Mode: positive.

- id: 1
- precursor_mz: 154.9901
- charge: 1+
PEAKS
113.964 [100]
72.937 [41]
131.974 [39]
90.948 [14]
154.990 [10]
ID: Reads as inorganic or metal-containing ion. Confidence 0.80. Retention time: 3.2 min.

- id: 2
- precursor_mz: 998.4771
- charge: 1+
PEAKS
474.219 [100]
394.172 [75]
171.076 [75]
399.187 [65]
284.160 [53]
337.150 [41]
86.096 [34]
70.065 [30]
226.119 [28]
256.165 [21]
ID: Low-mass fragments fit 171.076 C7H11N2O3+, 86.096 C5H12N+, 70.065 C4H8N+. Commonly read as 86.096 (leucine or isoleucine immonium), 70.065 (proline immonium), though other structures fit. Formula: undetermined. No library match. Retention time: 3.2 min.

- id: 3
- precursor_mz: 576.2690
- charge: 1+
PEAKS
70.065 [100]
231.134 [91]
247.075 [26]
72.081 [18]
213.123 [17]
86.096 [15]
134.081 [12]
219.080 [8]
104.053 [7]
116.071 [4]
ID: Ion formula probably C24H42N5O9S+. Confidence 0.86. Retention time: 3.2 min.
Peaks:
- 231.134 C10H19N2O4+
- 213.123 C10H17N2O3+
- 134.081 C5H12NO3+
- 116.071 C5H10NO2+
- 104.053 C4H10NS+
- 86.096 C5H12N+
- 72.081 C4H10N+
- 70.065 C4H8N+

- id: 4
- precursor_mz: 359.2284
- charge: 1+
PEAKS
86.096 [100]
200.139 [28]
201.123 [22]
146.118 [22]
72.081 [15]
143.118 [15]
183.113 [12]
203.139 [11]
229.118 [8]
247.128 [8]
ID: [M+H]+ of C16H30N4O5; a weak lead is Asn-Ile-Leu, CCC(C)C(NC(=O)C(N)CC(N)=O)C(=O)NC(CC(C)C)C(=O)O or something close to it. Class: Polypeptides. Confidence 0.52. Retention time: 3.2 min.
Peaks:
- 247.128 C10H19N2O5+ (C6H12N2 lost)
- 229.118 C10H17N2O4+ (C6H14N2O lost)
- 203.139 C9H19N2O3+ (C7H12N2O2 lost)
- 201.123 C9H17N2O3+ (C7H14N2O2 lost)
- 200.139 C9H18N3O2+ (C7H13NO3 lost)
- 183.113 C9H15N2O2+ (C7H16N2O3 lost)
- 146.118 C7H16NO2+
- 143.118 C7H15N2O+
- 86.096 C5H12N+
- 72.081 C4H10N+

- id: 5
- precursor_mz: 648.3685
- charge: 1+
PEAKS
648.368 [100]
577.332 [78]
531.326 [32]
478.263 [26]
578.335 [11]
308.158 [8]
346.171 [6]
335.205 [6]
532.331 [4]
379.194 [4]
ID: Likely formula C29H51N7O8 ([M+Na]+, ion C29H51N7NaO8+). Class: Polypeptides. Confidence 0.86. Retention time: 3.2 min.
Peaks:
- 648.368 C29H51N7NaO8+ (precursor)
- 577.332 C26H46N6NaO7+ (C3H5NO lost)
- 531.326 C25H44N6NaO5+ (C4H7NO3 lost)
- 335.205 C15H28N4NaO3+
- 308.158 C13H23N3NaO4+

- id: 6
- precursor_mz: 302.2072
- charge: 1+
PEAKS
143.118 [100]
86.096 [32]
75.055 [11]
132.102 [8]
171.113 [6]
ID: [M+H]+ of C14H27N3O4; a weak lead is Gly-Leu-Ile, CCC(C)C(NC(=O)C(CC(C)C)NC(=O)CN)C(=O)O or something close to it. Confidence 0.50. Retention time: 3.2 min.
Ranked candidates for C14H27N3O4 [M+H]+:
- 17% Gly-Ile-Ile, CCC(C)C(NC(=O)C(NC(=O)CN)C(C)CC)C(=O)O
- 5% Gly-Leu-Ile, CCC(C)C(NC(=O)C(CC(C)C)NC(=O)CN)C(=O)O
- 4% Gly-Ile-Leu, CCC(C)C(NC(=O)CN)C(=O)NC(CC(C)C)C(=O)O
- 74% not listed
Peaks:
- 171.113 C8H15N2O2+ (C6H13NO2 lost)
- 143.118 C7H15N2O+ (C7H13NO3 lost)
- 132.102 C6H14NO2+ (C8H14N2O2 lost)
- 86.096 C5H12N+
- 75.055 C2H7N2O+

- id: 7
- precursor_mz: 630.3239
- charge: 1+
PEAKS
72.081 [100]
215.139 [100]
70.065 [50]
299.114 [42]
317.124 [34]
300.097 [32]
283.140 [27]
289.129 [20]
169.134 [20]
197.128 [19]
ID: Likely formula C30H43N7O8 ([M+H]+, ion C30H44N7O8+). Class: Polypeptides. This scan alone may not settle the call. Confidence 0.84. Retention time: 3.3 min.
Peaks:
- 300.097 C15H14N3O4+
- 299.114 C15H15N4O3+
- 283.140 C12H19N4O4+
- 215.139 C10H19N2O3+
- 197.128 C10H17N2O2+
- 169.134 C9H17N2O+
- 72.081 C4H10N+
- 70.065 C4H8N+

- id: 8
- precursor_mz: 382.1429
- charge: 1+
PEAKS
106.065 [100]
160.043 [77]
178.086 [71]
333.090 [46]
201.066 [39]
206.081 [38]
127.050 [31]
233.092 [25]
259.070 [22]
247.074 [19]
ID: Likely formula C17H23N3O5S ([M+H]+, ion C17H24N3O5S+). Class: Carboxylic acids and derivatives. Confidence 0.81. Retention time: 3.3 min.
Ranked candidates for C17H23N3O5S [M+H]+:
- 14% COC(=O)C(NC(=O)C(N)c1ccccc1)C1NC(C(=O)O)C(C)(C)S1 (in silico)
- 86% not listed
Peaks:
- 333.090 C16H17N2O4S+ (CH7NO lost)
- 247.074 C9H15N2O4S+ (C8H9NO lost)
- 233.092 C12H13N2O3+ (C5H11NO2S lost)
- 206.081 C11H12NO3+ (C6H12N2O2S lost)
- 201.066 C11H9N2O2+ (C6H15NO3S lost)
- 178.086 C10H12NO2+
- 160.043 C6H10NO2S+
- 127.050 C5H7N2O2+
- 106.065 C7H8N+

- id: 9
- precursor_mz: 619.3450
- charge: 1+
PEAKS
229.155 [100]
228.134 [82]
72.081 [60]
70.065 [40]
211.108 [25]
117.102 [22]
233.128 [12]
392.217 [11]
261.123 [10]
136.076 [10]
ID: [M+H]+ of C30H46N6O8; a weak lead is CCC(C)C(NC(=O)C(Cc1ccc(O)cc1)NC(=O)C(CCC(N)=O)NC(=O)C1CCCN1C(=O)C(N)C(C)C)C(=O)O or something close to it. Class: Polypeptides. Confidence 0.52. Retention time: 3.3 min.
Peaks:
- 392.217 C20H30N3O5+
- 261.123 C14H17N2O3+
- 233.128 C13H17N2O2+
- 229.155 C11H21N2O3+
- 228.134 C10H18N3O3+
- 211.108 C10H15N2O3+
- 136.076 C8H10NO+
- 117.102 C5H13N2O+
- 72.081 C4H10N+
- 70.065 C4H8N+

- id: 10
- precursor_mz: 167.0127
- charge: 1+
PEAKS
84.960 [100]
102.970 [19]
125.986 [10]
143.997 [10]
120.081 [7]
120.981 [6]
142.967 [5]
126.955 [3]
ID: Reads as inorganic or metal-containing ion. Confidence 0.80. Retention time: 3.3 min.

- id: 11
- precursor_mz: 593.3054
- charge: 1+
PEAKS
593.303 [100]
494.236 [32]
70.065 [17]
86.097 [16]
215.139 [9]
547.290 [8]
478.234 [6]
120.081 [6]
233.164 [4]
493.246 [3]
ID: Likely formula C26H46N6O7 ([M+K]+, ion C26H46KN6O7+). This ion alone may not settle the call. Confidence 0.82. Retention time: 3.3 min.
Peaks:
- 593.303 C26H46KN6O7+ (precursor)
- 494.236 C21H37KN5O6+ (C5H9NO lost)
- 493.246 C25H36KN5O3+•
- 233.164 C14H21N2O+
- 215.139 C10H19N2O3+
- 120.081 C8H10N+
- 86.097 C5H12N+
- 70.065 C4H8N+

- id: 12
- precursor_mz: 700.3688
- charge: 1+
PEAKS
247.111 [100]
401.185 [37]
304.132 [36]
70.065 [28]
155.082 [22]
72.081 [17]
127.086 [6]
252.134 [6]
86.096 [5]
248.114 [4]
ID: Likely formula C31H53N7O9S ([M+H]+, ion C31H54N7O9S+). Confidence 0.74. Retention time: 3.3 min.
Ranked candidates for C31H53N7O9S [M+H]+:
- 16% CSCCC(NC(=O)C1CCCN1C(=O)CNC(=O)C1CCCN1C(=O)C(NC(=O)C(NC(=O)C(N)C(C)C)C(C)O)C(C)C)C(=O)O (in silico)
- 84% not listed
Peaks:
- 252.134 C12H18N3O3+
- 155.082 C7H11N2O2+
- 127.086 C6H11N2O+
- 86.096 C5H12N+
- 72.081 C4H10N+
- 70.065 C4H8N+

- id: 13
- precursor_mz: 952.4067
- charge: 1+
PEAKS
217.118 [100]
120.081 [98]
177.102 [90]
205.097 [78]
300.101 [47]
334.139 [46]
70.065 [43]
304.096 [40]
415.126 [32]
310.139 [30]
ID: Ion formula probably C41H62N9O15S+. Confidence 0.56. Retention time: 3.3 min.
Peaks:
- 217.118 C9H17N2O4+
- 177.102 C10H13N2O+
- 120.081 C8H10N+
- 70.065 C4H8N+

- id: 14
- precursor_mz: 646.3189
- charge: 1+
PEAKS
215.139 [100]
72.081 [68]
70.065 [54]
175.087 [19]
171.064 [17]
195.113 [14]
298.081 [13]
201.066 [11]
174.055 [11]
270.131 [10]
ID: Ion formula probably C30H44N7O9+. Confidence 0.69. Retention time: 3.4 min.
Peaks:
- 298.081 C15H12N3O4+
- 270.131 C9H16N7O3+
- 215.139 C10H19N2O3+
- 201.066 C11H9N2O2+
- 195.113 C10H15N2O2+
- 175.087 C10H11N2O+
- 174.055 C10H8NO2+
- 171.064 C6H9N3O3+•
- 72.081 C4H10N+
- 70.065 C4H8N+

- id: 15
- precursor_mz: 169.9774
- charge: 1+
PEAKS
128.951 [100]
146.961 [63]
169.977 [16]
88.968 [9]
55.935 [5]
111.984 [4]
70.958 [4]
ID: Reads as inorganic or metal-containing ion. Confidence 0.80. Retention time: 3.4 min.

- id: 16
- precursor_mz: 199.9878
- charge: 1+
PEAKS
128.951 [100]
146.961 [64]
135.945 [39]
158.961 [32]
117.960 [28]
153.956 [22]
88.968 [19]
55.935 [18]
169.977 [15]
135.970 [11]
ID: Reads as inorganic or metal-containing ion. Confidence 0.80. Retention time: 3.4 min.

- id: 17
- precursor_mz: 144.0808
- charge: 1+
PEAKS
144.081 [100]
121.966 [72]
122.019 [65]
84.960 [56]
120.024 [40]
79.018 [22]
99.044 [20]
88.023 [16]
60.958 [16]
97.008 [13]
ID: Ion formula probably C10H10N+. The call may need more than this one scan. Some main peaks are unassigned, so the spectrum may be mixed. Retention time: 3.4 min.

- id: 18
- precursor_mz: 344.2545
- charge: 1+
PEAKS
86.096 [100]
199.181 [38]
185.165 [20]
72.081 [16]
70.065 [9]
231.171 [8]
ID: [M+H]+ of C17H33N3O4; a weak lead is Val-Leu-Ile, CCC(C)C(NC(=O)C(CC(C)C)NC(=O)C(N)C(C)C)C(=O)O or something close to it. Confidence 0.51. Retention time: 3.4 min.
Peaks:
- 231.171 C11H23N2O3+ (C6H11NO lost)
- 199.181 C11H23N2O+ (C6H11NO3 lost)
- 185.165 C10H21N2O+ (C7H13NO3 lost)
- 86.096 C5H12N+
- 72.081 C4H10N+
- 70.065 C4H8N+

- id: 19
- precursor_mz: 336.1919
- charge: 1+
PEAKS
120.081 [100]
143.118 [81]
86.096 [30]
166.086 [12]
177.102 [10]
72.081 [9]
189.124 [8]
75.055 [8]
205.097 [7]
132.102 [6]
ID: [M+H]+ of C17H25N3O4; a weak lead is Gly-Leu-Phe, CC(C)CC(NC(=O)CN)C(=O)NC(Cc1ccccc1)C(=O)O or something close to it. Confidence 0.52. Retention time: 3.4 min.
Ranked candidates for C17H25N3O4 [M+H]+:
- 29% Gly-Leu-Phe, CC(C)CC(NC(=O)CN)C(=O)NC(Cc1ccccc1)C(=O)O
- 5% Gly-Phe-Leu, CC(C)CC(NC(=O)C(Cc1ccccc1)NC(=O)CN)C(=O)O
- 5% Gly-Phe-Ile, CCC(C)C(NC(=O)C(Cc1ccccc1)NC(=O)CN)C(=O)O
- 5% Gly-Ile-Phe, CCC(C)C(NC(=O)CN)C(=O)NC(Cc1ccccc1)C(=O)O
- 56% not listed
Peaks:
- 205.097 C11H13N2O2+ (C6H13NO2 lost)
- 189.124 C8H17N2O3+ (C9H9NO lost)
- 177.102 C10H13N2O+ (C7H13NO3 lost)
- 166.086 C9H12NO2+ (C8H14N2O2 lost)
- 143.118 C7H15N2O+ (C10H11NO3 lost)
- 132.102 C6H14NO2+
- 120.081 C8H10N+
- 86.096 C5H12N+
- 75.055 C2H7N2O+
- 72.081 C4H10N+

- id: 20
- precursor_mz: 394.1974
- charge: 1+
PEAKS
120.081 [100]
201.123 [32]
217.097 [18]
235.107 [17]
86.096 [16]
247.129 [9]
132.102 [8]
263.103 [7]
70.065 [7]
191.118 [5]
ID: Likely formula C19H27N3O6 ([M+H]+, ion C19H28N3O6+). Class: Polypeptides. Confidence 1.00. Retention time: 3.5 min.
Ranked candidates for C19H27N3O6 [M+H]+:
- 19% Phe-Asp-Ile, CCC(C)C(NC(=O)C(CC(=O)O)NC(=O)C(N)Cc1ccccc1)C(=O)O
- 13% Phe-Asp-Leu, CC(C)CC(NC(=O)C(CC(=O)O)NC(=O)C(N)Cc1ccccc1)C(=O)O
- 68% not listed
Peaks:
- 263.103 C13H15N2O4+ (C6H13NO2 lost)
- 247.129 C10H19N2O5+ (C9H9NO lost)
- 235.107 C12H15N2O3+ (C7H13NO3 lost)
- 217.097 C12H13N2O2+ (C7H15NO4 lost)
- 201.123 C9H17N2O3+ (C10H11NO3 lost)
- 191.118 C11H15N2O+
- 132.102 C6H14NO2+
- 120.081 C8H10N+
- 86.096 C5H12N+
- 70.065 C4H8N+

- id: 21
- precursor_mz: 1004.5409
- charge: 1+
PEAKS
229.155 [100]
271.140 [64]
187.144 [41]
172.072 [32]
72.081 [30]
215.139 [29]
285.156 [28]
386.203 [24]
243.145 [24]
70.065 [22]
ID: Ion formula probably C46H74N11O14+. Class: Polypeptides. Confidence 0.82. Retention time: 3.5 min.
Peaks:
- 285.156 C12H21N4O4+
- 271.140 C11H19N4O4+
- 243.145 C10H19N4O3+
- 229.155 C11H21N2O3+
- 215.139 C10H19N2O3+
- 187.144 C9H19N2O2+
- 172.072 C6H10N3O3+
- 72.081 C4H10N+
- 70.065 C4H8N+

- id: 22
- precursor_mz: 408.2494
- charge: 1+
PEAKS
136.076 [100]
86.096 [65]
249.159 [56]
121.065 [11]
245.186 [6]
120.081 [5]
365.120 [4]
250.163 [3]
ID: [M+H]+ of C21H33N3O5; a weak lead is Tyr-Leu-Ile, CCC(C)C(NC(=O)C(CC(C)C)NC(=O)C(N)Cc1ccc(O)cc1)C(=O)O or something close to it. Confidence 0.52. Retention time: 3.5 min.
Ranked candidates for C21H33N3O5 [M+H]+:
- 4% Tyr-Leu-Leu, CC(C)CC(NC(=O)C(CC(C)C)NC(=O)C(N)Cc1ccc(O)cc1)C(=O)O
- 4% Tyr-Leu-Ile, CCC(C)C(NC(=O)C(CC(C)C)NC(=O)C(N)Cc1ccc(O)cc1)C(=O)O
- 3% Neurotensin 11-13, CCC(C)C(NC(=O)C(N)Cc1ccc(O)cc1)C(=O)NC(CC(C)C)C(=O)O
- 3% Leu-Tyr-Ile, CCC(C)C(NC(=O)C(Cc1ccc(O)cc1)NC(=O)C(N)CC(C)C)C(=O)O
- 86% not listed
Peaks:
- 249.159 C14H21N2O2+ (C7H13NO3 lost)
- 245.186 C12H25N2O3+ (C9H9NO2 lost)
- 136.076 C8H10NO+
- 121.065 C8H9O+
- 120.081 C8H10N+
- 86.096 C5H12N+

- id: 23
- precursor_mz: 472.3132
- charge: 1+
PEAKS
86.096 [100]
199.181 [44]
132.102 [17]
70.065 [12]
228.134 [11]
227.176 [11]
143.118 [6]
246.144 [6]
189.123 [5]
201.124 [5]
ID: [M+H]+ of C22H41N5O6; a weak lead is CC(C)CC(N)C(=O)NCC(=O)NCC(=O)NC(CC(C)C)C(=O)NC(CC(C)C)C(=O)O or something close to it. Confidence 0.52. Retention time: 3.5 min.
Peaks:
- 246.144 C10H20N3O4+
- 228.134 C10H18N3O3+
- 227.176 C12H23N2O2+
- 201.124 C9H17N2O3+
- 199.181 C11H23N2O+
- 189.123 C8H17N2O3+
- 143.118 C7H15N2O+
- 132.102 C6H14NO2+
- 86.096 C5H12N+
- 70.065 C4H8N+

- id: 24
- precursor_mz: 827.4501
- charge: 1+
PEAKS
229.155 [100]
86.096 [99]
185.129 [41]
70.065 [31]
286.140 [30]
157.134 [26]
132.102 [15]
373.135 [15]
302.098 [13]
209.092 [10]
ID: Ion formula probably C37H63N8O13+. Confidence 0.56. Retention time: 3.5 min.
Peaks:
- 302.098 C11H16N3O7+
- 286.140 C12H20N3O5+
- 229.155 C11H21N2O3+
- 209.092 C10H13N2O3+
- 185.129 C9H17N2O2+
- 157.134 C8H17N2O+
- 132.102 C6H14NO2+
- 86.096 C5H12N+
- 70.065 C4H8N+

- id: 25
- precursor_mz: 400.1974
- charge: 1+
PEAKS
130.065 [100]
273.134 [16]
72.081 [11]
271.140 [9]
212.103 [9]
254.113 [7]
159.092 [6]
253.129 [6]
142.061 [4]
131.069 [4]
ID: Formula candidates: C20H26N5O4+, score 0.67. If right, neutral C20H25N5O4, [M+H]+. Under C20H26N5O4+: peaks explained: 273.134 C14H17N4O2+, 271.140 C11H19N4O4+, 254.113 C11H16N3O4+, 253.129 C11H17N4O3+, 212.103 C9H14N3O3+, 159.092 C10H11N2+, 130.065 C9H8N+, 72.081 C4H10N+. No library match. Retention time: 3.6 min.

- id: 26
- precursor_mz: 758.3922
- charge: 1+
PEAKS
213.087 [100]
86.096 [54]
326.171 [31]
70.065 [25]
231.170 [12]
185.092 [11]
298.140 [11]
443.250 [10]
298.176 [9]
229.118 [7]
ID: Likely formula C33H55N7O13 ([M+H]+, ion C33H56N7O13+). Confidence 0.77. Retention time: 3.6 min.
Peaks:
- 326.171 C15H24N3O5+
- 298.176 C14H24N3O4+
- 298.140 C13H20N3O5+
- 231.170 C11H23N2O3+
- 229.118 C10H17N2O4+
- 213.087 C9H13N2O4+
- 185.092 C8H13N2O3+
- 86.096 C5H12N+
- 70.065 C4H8N+

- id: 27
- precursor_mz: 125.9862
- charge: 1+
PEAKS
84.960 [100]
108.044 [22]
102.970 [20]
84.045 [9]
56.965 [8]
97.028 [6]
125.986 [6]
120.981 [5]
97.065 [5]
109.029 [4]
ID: Reads as calcium adduct ion (CaC3H4NO2+). Confidence 0.65. Retention time: 3.6 min.

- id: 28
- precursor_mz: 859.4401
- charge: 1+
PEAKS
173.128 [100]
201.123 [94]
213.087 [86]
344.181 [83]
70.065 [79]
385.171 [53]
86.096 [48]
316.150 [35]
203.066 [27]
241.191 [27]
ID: Likely formula C37H62N8O15 ([M+H]+, ion C37H63N8O15+). Confidence 0.87. Retention time: 3.6 min.
Peaks:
- 344.181 C15H26N3O6+
- 316.150 C13H22N3O6+
- 241.191 C13H25N2O2+
- 213.087 C9H13N2O4+
- 203.066 C7H11N2O5+
- 201.123 C9H17N2O3+
- 173.128 C8H17N2O2+
- 86.096 C5H12N+
- 70.065 C4H8N+

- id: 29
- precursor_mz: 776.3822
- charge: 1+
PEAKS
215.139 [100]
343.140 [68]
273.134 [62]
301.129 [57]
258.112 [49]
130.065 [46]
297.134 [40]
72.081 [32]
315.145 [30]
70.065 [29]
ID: Ion formula probably C36H54N7O12+. Confidence 0.52. Retention time: 3.6 min.
Peaks:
- 343.140 C17H19N4O4+
- 315.145 C16H19N4O3+
- 301.129 C15H17N4O3+
- 297.134 C16H17N4O2+
- 273.134 C14H17N4O2+
- 258.112 C15H16NO3+
- 215.139 C10H19N2O3+
- 130.065 C9H8N+
- 72.081 C4H10N+
- 70.065 C4H8N+

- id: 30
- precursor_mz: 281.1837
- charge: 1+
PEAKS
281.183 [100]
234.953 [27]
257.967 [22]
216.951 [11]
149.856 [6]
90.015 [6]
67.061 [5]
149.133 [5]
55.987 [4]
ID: Composition C13H26N2NaO3+; not identified further. This ion alone may not settle the call. Retention time: 3.7 min.

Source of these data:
Study organism: Mammalia
MS platform: Q Exactive
Material: in vitro digested food
Extract: 50% methanol
Method: LC-MS/MS, Q Exactive, DDA
Project: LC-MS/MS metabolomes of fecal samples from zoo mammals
Keywords: Feces
